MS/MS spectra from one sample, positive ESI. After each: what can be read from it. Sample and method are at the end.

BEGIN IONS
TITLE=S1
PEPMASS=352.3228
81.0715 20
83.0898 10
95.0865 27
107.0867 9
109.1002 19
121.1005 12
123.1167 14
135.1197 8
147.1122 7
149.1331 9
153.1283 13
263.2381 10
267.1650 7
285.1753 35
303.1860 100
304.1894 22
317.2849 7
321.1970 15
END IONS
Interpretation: Tentative composition C22H42NO2+. This scan alone may not settle the call. Some main peaks are unassigned, so the spectrum may be mixed. Retention 7.7 min.

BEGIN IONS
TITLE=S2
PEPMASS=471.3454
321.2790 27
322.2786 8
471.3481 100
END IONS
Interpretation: Tentative composition C28H48NaO4+. This scan alone may not settle the call. Retention 7.8 min.

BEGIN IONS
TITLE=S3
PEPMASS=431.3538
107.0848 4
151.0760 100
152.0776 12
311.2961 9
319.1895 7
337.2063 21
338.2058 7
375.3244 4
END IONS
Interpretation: C28H47O3+; most likely C28H46O3 as [M+H]+. No structure assigned. Retention 7.8 min.
Annotated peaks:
m/z 375.3244 C25H43O2+ (loss of C3H4O)
m/z 311.2961 C20H39O2+ (loss of C8H8O)
m/z 151.0760 C9H11O2+
m/z 107.0848 C8H11+
Possible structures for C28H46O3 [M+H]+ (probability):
CCCCCCCCC=CCCCCCCCC(=O)CCc1ccc(OC)c(OC)c1 (in silico), p=13%
Cc1c(O)cc2c(c1C)OC(C)(CCCC(C)CCCC(C)CCCC(C)C)CC2=O, p=4%
other, p=83%

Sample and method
Species: Mus musculus
Instrument: impact
Run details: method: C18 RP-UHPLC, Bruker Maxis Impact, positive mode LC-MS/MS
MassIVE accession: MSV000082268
